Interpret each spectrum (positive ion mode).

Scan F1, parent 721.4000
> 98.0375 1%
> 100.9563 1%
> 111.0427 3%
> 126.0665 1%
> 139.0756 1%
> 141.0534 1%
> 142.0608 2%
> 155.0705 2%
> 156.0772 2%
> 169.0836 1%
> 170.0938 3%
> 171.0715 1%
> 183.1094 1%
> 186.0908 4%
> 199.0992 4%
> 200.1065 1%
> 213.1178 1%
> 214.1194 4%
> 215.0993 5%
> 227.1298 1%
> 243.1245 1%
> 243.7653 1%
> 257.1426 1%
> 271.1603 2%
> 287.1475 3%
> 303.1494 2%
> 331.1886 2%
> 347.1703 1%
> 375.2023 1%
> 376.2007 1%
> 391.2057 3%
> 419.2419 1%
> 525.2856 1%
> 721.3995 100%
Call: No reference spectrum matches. Formula: undetermined. By mass alone: 156.0772 C6H10N3O2+, 126.0665 C5H8N3O+. tR 5.8 min.

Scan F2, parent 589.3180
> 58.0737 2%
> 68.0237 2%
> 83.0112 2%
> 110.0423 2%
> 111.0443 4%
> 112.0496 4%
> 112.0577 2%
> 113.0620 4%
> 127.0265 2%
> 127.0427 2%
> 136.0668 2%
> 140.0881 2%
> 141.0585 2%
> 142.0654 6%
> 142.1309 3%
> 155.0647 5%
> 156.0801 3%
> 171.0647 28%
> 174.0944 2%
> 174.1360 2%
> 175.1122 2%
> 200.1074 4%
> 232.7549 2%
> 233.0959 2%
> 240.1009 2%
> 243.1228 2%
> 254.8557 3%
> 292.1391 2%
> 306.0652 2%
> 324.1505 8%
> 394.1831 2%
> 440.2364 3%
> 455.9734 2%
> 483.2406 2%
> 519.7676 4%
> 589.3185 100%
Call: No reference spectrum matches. Formula: undetermined. By mass alone: 174.1360 C6H16N5O+, 142.0654 C10H8N+. tR 6.0 min.

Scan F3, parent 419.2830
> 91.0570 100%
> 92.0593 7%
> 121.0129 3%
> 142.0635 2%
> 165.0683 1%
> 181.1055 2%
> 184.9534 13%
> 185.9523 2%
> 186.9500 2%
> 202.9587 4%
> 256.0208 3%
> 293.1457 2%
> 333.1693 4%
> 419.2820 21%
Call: Tentative composition C25H39O5+. This scan alone may not settle the call. Much of the strong signal is not assigned to this ion. tR 6.9 min.

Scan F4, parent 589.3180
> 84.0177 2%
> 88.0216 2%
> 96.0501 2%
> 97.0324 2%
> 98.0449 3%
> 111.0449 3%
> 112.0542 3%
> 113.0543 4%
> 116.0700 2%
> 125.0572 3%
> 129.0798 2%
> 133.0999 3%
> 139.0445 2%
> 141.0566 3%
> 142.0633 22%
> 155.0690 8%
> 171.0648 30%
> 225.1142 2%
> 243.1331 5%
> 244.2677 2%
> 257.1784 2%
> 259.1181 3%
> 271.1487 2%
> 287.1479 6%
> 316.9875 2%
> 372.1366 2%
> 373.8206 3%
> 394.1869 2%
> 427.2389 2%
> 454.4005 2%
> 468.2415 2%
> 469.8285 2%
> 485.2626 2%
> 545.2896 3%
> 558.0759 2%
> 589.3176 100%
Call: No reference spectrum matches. Formula: undetermined. By mass alone: 111.0449 C6H7O2+. tR 6.0 min.

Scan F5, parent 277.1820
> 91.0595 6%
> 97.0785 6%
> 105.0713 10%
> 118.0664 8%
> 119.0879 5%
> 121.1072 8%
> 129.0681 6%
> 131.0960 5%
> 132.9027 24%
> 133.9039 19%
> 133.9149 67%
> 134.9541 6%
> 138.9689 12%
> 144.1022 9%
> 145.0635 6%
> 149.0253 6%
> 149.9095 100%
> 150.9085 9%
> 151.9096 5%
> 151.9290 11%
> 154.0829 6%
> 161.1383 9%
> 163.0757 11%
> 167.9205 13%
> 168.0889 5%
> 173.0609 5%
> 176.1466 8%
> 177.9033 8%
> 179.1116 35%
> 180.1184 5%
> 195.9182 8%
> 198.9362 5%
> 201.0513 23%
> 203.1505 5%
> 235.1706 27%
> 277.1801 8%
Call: Tentative composition C17H25O3+. Much of the strong signal is not assigned to this ion. tR 6.1 min.

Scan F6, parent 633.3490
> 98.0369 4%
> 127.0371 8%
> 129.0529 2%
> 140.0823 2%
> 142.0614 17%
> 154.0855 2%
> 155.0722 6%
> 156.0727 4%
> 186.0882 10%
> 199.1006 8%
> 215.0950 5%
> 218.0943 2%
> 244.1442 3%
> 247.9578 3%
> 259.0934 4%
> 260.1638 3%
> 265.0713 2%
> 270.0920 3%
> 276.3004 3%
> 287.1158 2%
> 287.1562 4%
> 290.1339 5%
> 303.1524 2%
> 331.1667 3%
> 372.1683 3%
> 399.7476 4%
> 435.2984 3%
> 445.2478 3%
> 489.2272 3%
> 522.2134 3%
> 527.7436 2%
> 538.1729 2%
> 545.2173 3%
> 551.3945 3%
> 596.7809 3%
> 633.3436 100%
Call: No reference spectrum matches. Formula: undetermined. By mass alone: 142.0614 C5H8N3O2+, 140.0823 C6H10N3O+. tR 5.9 min.

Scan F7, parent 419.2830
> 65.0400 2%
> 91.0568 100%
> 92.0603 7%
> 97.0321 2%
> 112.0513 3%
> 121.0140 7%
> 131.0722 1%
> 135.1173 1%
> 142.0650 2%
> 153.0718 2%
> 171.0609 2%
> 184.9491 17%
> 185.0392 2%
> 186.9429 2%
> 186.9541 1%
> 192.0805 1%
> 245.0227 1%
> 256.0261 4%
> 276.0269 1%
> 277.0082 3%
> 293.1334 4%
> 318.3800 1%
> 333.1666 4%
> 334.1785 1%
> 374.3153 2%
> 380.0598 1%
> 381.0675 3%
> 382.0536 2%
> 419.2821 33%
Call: Tentative composition C25H39O5+. This scan alone may not settle the call. Much of the strong signal is not assigned to this ion. tR 6.9 min.

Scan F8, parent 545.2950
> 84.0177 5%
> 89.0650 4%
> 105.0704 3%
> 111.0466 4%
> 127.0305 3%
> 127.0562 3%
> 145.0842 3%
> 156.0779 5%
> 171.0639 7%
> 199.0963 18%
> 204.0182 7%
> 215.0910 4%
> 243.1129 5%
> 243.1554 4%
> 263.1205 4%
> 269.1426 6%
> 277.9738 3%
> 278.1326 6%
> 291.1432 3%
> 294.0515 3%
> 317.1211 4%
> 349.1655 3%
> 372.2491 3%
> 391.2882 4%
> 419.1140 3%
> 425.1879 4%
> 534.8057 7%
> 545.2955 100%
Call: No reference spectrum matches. Formula: undetermined. By mass alone: 156.0779 C6H10N3O2+, 105.0704 C8H9+. tR 6.2 min.

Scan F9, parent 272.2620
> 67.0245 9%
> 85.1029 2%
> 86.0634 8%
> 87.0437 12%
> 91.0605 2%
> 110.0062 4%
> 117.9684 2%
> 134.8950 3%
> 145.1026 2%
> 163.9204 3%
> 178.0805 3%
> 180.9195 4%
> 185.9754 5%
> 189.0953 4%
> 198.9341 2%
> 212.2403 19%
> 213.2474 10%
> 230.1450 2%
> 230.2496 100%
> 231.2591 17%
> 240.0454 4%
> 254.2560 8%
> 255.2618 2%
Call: Tentative composition C16H34NO2+. This scan alone may not settle the call. Confidence 0.76. tR 5.6 min.

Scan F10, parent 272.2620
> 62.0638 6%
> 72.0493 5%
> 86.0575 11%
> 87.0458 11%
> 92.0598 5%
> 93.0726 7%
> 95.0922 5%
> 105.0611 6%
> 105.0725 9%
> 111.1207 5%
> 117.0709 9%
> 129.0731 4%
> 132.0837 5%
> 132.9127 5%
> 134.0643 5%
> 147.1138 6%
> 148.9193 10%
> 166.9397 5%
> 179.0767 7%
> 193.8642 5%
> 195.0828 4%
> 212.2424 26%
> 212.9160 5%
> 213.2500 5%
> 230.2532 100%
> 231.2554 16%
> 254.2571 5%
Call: Tentative composition C16H34NO2+. This scan alone may not settle the call. Much of the strong signal is not assigned to this ion. tR 5.7 min.

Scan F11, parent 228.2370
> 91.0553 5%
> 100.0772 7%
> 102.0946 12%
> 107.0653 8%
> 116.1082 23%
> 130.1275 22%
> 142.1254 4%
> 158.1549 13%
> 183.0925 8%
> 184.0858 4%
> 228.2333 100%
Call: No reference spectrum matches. Formula: undetermined. tR 6.9 min.

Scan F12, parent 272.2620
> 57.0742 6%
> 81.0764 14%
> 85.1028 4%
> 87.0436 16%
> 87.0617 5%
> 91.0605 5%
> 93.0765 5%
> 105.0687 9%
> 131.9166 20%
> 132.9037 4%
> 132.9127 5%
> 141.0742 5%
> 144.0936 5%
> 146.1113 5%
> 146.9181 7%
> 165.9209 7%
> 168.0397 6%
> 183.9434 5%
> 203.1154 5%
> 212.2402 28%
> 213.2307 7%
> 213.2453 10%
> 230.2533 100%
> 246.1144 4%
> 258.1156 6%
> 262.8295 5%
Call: Tentative composition C16H34NO2+. This scan alone may not settle the call. Much of the strong signal is not assigned to this ion. tR 5.7 min.

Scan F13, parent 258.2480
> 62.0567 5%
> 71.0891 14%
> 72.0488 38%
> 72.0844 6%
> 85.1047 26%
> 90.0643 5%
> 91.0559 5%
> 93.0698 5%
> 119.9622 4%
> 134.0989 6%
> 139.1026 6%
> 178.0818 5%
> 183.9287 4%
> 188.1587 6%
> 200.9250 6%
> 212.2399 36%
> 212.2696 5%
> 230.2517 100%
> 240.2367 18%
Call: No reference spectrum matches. Formula: undetermined. Losses from the precursor: H2O to 240.2367, CO to 230.2517. tR 5.5 min.

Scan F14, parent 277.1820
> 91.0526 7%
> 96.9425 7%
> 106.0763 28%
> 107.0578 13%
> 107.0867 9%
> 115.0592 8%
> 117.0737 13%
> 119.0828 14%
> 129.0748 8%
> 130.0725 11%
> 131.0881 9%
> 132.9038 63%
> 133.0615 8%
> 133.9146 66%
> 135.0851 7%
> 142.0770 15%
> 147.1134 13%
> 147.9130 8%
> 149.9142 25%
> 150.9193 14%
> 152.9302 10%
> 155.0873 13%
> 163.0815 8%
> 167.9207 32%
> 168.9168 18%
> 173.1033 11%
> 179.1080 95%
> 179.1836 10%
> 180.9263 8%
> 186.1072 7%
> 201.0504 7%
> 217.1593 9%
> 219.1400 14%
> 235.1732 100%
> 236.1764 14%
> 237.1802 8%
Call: Fragment formulas: 219.1400 C14H19O2+, 179.1080 C11H15O2+. Tentative composition C17H25O3+. Much of the strong signal is not assigned to this ion. tR 6.1 min.

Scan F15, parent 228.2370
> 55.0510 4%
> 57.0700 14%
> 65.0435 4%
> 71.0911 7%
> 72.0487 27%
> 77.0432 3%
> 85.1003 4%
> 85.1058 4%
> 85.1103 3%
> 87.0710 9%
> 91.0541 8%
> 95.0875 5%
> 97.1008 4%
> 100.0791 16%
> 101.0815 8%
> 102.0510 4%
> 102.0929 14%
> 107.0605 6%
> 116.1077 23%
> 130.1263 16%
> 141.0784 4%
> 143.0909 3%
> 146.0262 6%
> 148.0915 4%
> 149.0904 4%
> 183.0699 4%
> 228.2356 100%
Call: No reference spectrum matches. Formula: undetermined. tR 6.9 min.

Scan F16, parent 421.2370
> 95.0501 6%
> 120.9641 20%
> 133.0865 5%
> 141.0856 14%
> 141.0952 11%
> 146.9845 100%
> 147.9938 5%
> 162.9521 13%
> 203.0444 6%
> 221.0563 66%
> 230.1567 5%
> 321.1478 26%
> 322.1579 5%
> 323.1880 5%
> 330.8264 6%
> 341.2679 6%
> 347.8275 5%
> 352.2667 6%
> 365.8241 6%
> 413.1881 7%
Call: [M+Na]+ of C18H39O7P, probably Tri(butoxyethyl)phosphate, CCCCOCCOP(=O)(OCCOCCCC)OCCOCCCC. Class: Organic phosphoric acids and derivatives. This scan alone may not settle the call. Confidence 0.84. tR 5.9 min.
Candidates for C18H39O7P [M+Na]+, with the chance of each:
Tri(butoxyethyl)phosphate, CCCCOCCOP(=O)(OCCOCCCC)OCCOCCCC, p=84%
other, p=16%

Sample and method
Mass spectrometer: Xevo G2 Q-Tof
Preparation in this study: Extracts from agar cultures analysed by LC-MS on a Xevo G2 Q-Tof, centroid data; three injections per sample.
Run type: medium control
Medium: PDA
Dataset: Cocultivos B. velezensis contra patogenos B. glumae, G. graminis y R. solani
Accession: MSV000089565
